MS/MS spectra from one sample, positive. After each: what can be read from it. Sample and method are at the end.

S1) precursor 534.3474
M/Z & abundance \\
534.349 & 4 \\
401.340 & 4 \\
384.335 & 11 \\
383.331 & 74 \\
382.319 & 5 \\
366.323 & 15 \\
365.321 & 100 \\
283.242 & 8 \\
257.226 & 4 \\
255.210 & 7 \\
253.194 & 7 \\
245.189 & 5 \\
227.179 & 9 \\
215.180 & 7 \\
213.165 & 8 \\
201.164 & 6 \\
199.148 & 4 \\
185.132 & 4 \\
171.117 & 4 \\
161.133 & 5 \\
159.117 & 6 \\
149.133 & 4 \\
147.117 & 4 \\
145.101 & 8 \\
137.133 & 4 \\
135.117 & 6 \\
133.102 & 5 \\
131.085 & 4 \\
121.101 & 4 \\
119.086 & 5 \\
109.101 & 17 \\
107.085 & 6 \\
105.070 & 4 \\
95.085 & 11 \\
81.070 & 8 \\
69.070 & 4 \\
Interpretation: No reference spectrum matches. Formula: undetermined. Small ions: 159.117 C12H15+, 145.101 C11H13+, 135.117 C10H15+, 133.102 C10H13+, 109.101 C8H13+, 107.085 C8H11+, 95.085 C7H11+, 81.070 C6H9+. Elutes at 4.9 min.

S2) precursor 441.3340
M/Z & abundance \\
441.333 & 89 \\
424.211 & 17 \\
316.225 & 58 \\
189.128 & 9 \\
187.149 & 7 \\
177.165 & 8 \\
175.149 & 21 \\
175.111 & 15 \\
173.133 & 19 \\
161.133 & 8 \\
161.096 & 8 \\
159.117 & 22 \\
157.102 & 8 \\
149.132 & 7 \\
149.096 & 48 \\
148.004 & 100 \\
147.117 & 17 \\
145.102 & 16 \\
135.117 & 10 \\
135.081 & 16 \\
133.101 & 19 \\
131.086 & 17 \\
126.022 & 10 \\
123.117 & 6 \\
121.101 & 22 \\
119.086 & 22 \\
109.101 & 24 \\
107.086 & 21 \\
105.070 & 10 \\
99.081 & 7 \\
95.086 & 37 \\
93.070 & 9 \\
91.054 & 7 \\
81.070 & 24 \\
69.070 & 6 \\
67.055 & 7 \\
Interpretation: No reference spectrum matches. Formula: undetermined. Small ions: 173.133 C13H17+, 161.133 C12H17+, 159.117 C12H15+, 157.102 C12H13+, 147.117 C11H15+, 145.102 C11H13+, 135.117 C10H15+, 135.081 C9H11O+, 133.101 C10H13+, 131.086 C10H11+, 123.117 C9H15+, 121.101 C9H13+, 119.086 C9H11+, 109.101 C8H13+, 107.086 C8H11+, 105.070 C8H9+, 99.081 C6H11O+, 95.086 C7H11+, 93.070 C7H9+, 91.054 C7H7+, 81.070 C6H9+, 69.070 C5H9+, 67.055 C5H7+. Elutes at 5.0 min.

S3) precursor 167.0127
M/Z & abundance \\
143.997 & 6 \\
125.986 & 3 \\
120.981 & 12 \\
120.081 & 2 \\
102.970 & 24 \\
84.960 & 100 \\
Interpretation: Likely inorganic or metal-containing ion. Confidence 0.80. Elutes at 5.0 min.

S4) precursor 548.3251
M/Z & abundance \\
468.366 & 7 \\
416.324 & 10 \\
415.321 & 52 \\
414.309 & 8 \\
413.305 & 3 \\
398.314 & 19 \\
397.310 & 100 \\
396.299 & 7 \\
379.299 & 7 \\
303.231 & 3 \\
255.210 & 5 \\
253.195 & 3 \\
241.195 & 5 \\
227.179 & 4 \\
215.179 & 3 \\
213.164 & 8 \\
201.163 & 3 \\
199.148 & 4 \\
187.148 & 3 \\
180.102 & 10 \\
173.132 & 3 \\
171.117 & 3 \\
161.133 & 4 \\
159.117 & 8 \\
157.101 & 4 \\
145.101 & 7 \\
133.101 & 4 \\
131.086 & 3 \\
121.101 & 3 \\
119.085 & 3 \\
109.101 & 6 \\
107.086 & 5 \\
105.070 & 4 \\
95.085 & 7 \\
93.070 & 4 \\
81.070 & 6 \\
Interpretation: C27H50NO8S+; most likely C27H46O8S as [M+NH4]+. No structure assigned. Elutes at 5.0 min.

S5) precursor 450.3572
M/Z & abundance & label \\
416.324 & 5 &  \\
415.321 & 34 & C27H43O3+ \\
398.313 & 17 &  \\
397.311 & 100 & C27H41O2+ \\
379.299 & 5 & C27H39O+ \\
355.265 & 4 &  \\
255.210 & 8 &  \\
253.197 & 4 &  \\
241.196 & 6 & C18H25+ \\
227.180 & 6 & C17H23+ \\
215.179 & 5 & C16H23+ \\
213.164 & 10 & C16H21+ \\
201.164 & 7 & C15H21+ \\
199.148 & 4 & C15H19+ \\
185.133 & 2 &  \\
175.148 & 4 & C13H19+ \\
173.133 & 5 & C13H17+ \\
171.117 & 8 & C13H15+ \\
159.117 & 12 & C12H15+ \\
157.101 & 3 &  \\
149.133 & 4 & C11H17+ \\
147.117 & 5 & C11H15+ \\
145.101 & 10 & C11H13+ \\
135.117 & 5 & C10H15+ \\
133.101 & 9 & C10H13+ \\
131.086 & 5 & C10H11+ \\
123.117 & 4 & C9H15+ \\
121.101 & 6 & C9H13+ \\
119.086 & 7 & C9H11+ \\
109.102 & 9 & C8H13+ \\
107.085 & 8 & C8H11+ \\
105.070 & 6 & C8H9+ \\
97.101 & 6 & C7H13+ \\
95.086 & 10 & C7H11+ \\
93.070 & 6 & C7H9+ \\
81.070 & 9 & C6H9+ \\
Interpretation: C27H48NO4+; most likely C27H44O4 as [M+NH4]+. No structure assigned. Class: Steroids and steroid derivatives. Confidence 0.90. Elutes at 5.0 min.
Ranked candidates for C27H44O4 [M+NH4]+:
  3beta,7alpha-Dihydroxy-5-cholestenoate, CC(CCCC(C)C1CCC2C3C(O)C=C4CC(O)CCC4(C)C3CCC12C)C(=O)O, p=0.17
  CC(CCCC(C)C1CCC2C3=CCC4CC(O)CCC4(C)C3CC(O)C21C)C(=O)O (in silico), p=0.03
  other, p=0.80

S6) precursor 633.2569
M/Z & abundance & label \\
633.253 & 6 & C33H37N4O9+ precursor \\
536.236 & 5 &  \\
468.989 & 3 &  \\
429.166 & 7 & C22H25N2O7+ \\
427.151 & 5 & C22H23N2O7+ \\
327.134 & 4 & C18H19N2O4+ \\
302.892 & 3 &  \\
301.118 & 5 & C16H17N2O4+ \\
300.144 & 12 &  \\
299.138 & 100 & C17H19N2O3+ \\
299.104 & 5 & C16H15N2O4+ \\
286.132 & 3 &  \\
285.120 & 3 &  \\
283.108 & 5 & C16H15N2O3+ \\
271.144 & 4 &  \\
255.113 & 18 & C15H15N2O2+ \\
205.097 & 10 & C11H13N2O2+ \\
202.084 & 5 &  \\
185.203 & 3 &  \\
182.923 & 3 &  \\
172.943 & 5 &  \\
140.069 & 3 &  \\
122.027 & 4 &  \\
Interpretation: Ion formula probably C33H37N4O9+. Confidence 0.53. Elutes at 5.0 min.

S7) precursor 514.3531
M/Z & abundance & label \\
514.356 & 100 & C31H48NO5+ precursor \\
473.329 & 4 & C29H45O5+ \\
447.349 & 4 & C28H47O4+ \\
383.084 & 4 &  \\
229.122 & 3 & C15H17O2+ \\
225.164 & 3 & C17H21+ \\
199.149 & 4 & C15H19+ \\
189.126 & 4 &  \\
185.132 & 4 & C14H17+ \\
162.112 & 5 & C7H16NO3+ \\
151.111 & 3 & C10H15O+ \\
149.097 & 7 & C10H13O+ \\
126.022 & 5 &  \\
121.101 & 3 & C9H13+ \\
119.086 & 6 & C9H11+ \\
109.101 & 12 & C8H13+ \\
81.070 & 4 & C6H9+ \\
67.055 & 3 & C5H7+ \\
64.030 & 3 & C5H4+• \\
Interpretation: Ion formula probably C31H48NO5+. This ion alone may not settle the call. Confidence 0.65. Elutes at 5.0 min.

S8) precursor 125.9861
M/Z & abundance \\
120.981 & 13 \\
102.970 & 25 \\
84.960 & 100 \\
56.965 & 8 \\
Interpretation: Likely calcium adduct ion: CaC3H4NO2+. Confidence 0.65. Elutes at 5.0 min.
